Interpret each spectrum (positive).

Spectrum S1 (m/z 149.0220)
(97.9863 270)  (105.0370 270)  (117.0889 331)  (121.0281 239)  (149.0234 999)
Tentative composition C8H5O3+. May be an in-source fragment. tR 58 s.

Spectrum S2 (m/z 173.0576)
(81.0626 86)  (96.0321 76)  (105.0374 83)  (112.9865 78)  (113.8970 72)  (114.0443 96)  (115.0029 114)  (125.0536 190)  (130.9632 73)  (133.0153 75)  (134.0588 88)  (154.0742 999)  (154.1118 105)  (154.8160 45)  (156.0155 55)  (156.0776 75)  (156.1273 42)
Neutral losses: CH4S to 125.0536. By mass alone: 115.0029 C4H3O4+. Formula: undetermined. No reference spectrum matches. tR 58 s.

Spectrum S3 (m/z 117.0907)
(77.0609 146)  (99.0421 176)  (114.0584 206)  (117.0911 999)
Tentative composition C6H13O2+. A better scan would help confirm this. tR 52 s.

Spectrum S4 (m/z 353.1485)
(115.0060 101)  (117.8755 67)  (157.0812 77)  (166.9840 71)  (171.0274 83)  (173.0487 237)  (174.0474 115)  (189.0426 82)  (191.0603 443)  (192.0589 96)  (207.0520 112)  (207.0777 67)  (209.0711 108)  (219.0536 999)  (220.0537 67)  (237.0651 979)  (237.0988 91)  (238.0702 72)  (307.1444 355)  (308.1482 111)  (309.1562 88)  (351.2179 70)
Tentative composition C20H21N2O4+. tR 51 s.
Peak assignments: 307.1444 C19H19N2O2+ (CH2O2 lost) | 237.0651 C14H9N2O2+ | 209.0711 C13H9N2O+ | 207.0777 C10H11N2O3+ | 191.0603 C13H7N2+

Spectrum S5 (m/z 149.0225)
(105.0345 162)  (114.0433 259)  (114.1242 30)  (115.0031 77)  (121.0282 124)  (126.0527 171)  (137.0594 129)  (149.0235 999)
Neutral losses: CO to 121.0282. Formula: undetermined. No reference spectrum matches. tR 63 s.

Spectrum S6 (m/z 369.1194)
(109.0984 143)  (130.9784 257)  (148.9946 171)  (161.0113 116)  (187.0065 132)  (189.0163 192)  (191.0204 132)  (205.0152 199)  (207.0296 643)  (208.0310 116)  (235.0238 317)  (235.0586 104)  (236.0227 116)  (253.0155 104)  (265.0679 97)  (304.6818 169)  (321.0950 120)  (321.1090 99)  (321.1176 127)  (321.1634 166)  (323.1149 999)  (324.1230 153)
Neutral losses: CH2O2 to 323.1149, CH4S to 321.1176. Formula: undetermined. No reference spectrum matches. tR 60 s.

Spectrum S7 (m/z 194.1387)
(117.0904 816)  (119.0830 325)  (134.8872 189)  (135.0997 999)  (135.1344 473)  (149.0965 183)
Tentative composition C8H20NO4+. A better scan would help confirm this. Much of the strong signal is not assigned to this ion. tR 62 s.

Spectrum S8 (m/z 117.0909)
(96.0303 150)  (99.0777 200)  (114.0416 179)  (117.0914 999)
Ion C6H13O2+, likely [M+H]+ of C6H12O2; structure open. tR 50 s.

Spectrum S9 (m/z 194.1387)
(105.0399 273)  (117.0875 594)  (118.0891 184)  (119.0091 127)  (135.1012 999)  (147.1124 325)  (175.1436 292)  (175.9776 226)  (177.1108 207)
Tentative composition C8H20NO4+. Much of the strong signal is not assigned to this ion. tR 60 s.

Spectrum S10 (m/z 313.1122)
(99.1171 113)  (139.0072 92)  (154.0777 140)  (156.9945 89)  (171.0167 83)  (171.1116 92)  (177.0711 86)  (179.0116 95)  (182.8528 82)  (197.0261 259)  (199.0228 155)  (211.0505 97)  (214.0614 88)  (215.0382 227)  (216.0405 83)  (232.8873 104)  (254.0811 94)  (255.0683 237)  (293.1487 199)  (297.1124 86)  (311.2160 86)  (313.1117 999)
By mass alone: 99.1171 C7H15+. Formula: undetermined. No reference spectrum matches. tR 86 s.

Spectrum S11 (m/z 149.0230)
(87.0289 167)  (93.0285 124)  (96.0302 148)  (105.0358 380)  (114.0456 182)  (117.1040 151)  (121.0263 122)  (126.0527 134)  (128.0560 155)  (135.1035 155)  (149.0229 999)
Tentative composition C8H5O3+. The call may need more than this one scan. tR 66 s.

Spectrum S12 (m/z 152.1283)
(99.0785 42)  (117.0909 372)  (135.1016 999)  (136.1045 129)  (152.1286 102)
Ion C6H18NO3+, likely [M+NH4]+ of C6H14O3; structure open. Likely class: Organooxygen compounds. tR 50 s.
Ranked candidates for C6H14O3 [M+NH4]+: 0.17 1,1'-oxydi-2-propanol, CC(O)COCC(C)O | 0.12 poly(propylene glycol) macromolecule, CC(O)COC(C)CO | 0.07 3-(3-hydroxypropoxy)propan-1-ol, OCCCOCCCO | 0.64 something else
Peak assignments: 152.1286 C6H18NO3+ (precursor) | 135.1016 C6H15O3+ (NH3 lost) | 117.0909 C6H13O2+ (H2O + NH3 lost)

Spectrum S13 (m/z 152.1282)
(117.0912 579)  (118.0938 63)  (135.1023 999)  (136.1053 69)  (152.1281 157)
Ion C6H18NO3+, likely [M+NH4]+ of C6H14O3; structure open. Likely class: Organooxygen compounds. tR 49 s.
Ranked candidates for C6H14O3 [M+NH4]+: 0.17 1,1'-oxydi-2-propanol, CC(O)COCC(C)O | 0.12 poly(propylene glycol) macromolecule, CC(O)COC(C)CO | 0.07 3-(3-hydroxypropoxy)propan-1-ol, OCCCOCCCO | 0.64 something else
Peak assignments: 152.1281 C6H18NO3+ (precursor) | 135.1023 C6H15O3+ (NH3 lost) | 117.0912 C6H13O2+ (H2O + NH3 lost)

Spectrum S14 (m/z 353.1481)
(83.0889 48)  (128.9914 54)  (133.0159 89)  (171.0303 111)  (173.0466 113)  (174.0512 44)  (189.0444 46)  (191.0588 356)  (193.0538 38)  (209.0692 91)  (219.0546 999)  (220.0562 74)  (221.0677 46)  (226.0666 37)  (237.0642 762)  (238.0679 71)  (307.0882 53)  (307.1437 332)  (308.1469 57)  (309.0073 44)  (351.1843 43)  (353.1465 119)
Tentative composition C20H21N2O4+. A better scan would help confirm this. tR 83 s.
Peak assignments: 353.1465 C20H21N2O4+ (precursor) | 307.1437 C19H19N2O2+ (CH2O2 lost) | 237.0642 C14H9N2O2+ | 209.0692 C13H9N2O+ | 191.0588 C13H7N2+

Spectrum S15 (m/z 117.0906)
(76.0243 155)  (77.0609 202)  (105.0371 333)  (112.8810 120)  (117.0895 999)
Tentative composition C6H13O2+. A better scan would help confirm this. tR 49 s.

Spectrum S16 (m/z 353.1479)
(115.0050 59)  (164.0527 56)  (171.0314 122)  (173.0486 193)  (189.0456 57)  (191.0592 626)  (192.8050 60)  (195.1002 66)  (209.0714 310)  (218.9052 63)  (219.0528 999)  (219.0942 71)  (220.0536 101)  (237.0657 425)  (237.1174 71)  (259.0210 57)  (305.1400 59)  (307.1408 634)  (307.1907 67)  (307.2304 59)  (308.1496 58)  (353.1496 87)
Tentative composition C20H21N2O4+. tR 86 s.
Peak assignments: 353.1496 C20H21N2O4+ (precursor) | 237.0657 C14H9N2O2+ | 209.0714 C13H9N2O+ | 195.1002 C11H15O3+ | 191.0592 C13H7N2+

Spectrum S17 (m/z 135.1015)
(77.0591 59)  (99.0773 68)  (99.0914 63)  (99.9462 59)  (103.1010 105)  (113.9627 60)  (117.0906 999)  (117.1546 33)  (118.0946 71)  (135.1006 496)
[M+H]+ of C6H14O3; best candidate, uncertain: 2-(2-Ethoxyethoxy)ethanol, CCOCCOCCO. A better scan would help confirm this. tR 85 s.
Ranked candidates for C6H14O3 [M+H]+: 0.58 2-(2-Ethoxyethoxy)ethanol, CCOCCOCCO | 0.42 something else
Peak assignments: 135.1006 C6H15O3+ (precursor) | 117.0906 C6H13O2+ (H2O lost) | 77.0591 C3H9O2+ (C3H6O lost)

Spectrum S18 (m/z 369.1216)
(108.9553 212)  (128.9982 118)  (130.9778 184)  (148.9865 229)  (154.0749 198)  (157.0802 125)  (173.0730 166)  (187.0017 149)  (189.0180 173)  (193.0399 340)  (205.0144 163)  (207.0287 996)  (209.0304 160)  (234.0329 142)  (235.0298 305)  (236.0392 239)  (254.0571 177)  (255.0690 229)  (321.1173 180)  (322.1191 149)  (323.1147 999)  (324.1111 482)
Neutral losses: CH2O2 to 323.1147, CH4S to 321.1173. Candidate ion formulas, none certain: C17H22ClN2O5+, score 0.25. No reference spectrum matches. tR 65 s.

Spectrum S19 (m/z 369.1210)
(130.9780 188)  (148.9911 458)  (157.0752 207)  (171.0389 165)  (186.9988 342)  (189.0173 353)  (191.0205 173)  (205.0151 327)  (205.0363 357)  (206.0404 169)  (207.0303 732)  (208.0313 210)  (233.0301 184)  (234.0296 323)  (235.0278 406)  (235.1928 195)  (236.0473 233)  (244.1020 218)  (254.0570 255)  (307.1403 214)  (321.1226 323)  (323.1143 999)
Neutral losses: CH2O2 to 323.1143. By mass alone: 171.0389 C6H7N2O4+. Formula: undetermined. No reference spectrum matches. tR 66 s.

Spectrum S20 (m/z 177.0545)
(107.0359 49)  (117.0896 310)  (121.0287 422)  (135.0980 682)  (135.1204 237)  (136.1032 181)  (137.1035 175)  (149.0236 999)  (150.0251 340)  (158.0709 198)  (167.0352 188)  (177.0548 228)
Ion C10H9O3+, likely [M+H]+ of C10H8O3; structure open. Much of the strong signal is not assigned to this ion. tR 57 s.

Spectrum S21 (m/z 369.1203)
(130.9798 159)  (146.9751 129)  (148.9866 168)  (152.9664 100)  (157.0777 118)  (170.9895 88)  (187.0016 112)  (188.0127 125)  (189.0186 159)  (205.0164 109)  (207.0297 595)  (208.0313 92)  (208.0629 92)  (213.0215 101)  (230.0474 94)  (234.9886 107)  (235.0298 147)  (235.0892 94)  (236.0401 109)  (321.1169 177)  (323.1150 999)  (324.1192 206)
Neutral losses: CH2O2 to 323.1150, CH4S to 321.1169. Formula: undetermined. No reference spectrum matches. tR 74 s.

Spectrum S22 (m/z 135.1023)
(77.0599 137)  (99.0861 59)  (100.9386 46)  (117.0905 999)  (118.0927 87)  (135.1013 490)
Ion C6H15O3+, likely [M+H]+ of C6H14O3; structure open. tR 52 s.
Ranked candidates for C6H14O3 [M+H]+: 0.07 3-methylpentane-1,2,4-triol, CC(O)C(C)C(O)CO | 0.06 1,1'-oxydi-2-propanol, CC(O)COCC(C)O | 0.87 something else
Peak assignments: 135.1013 C6H15O3+ (precursor) | 117.0905 C6H13O2+ (H2O lost) | 77.0599 C3H9O2+ (C3H6O lost)

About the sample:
Species named by the depositors: Homo sapiens
Mass spectrometer: maXis
Method: UPLC-Q-TOF maXis positive mode
Material: personal beauty product
Title: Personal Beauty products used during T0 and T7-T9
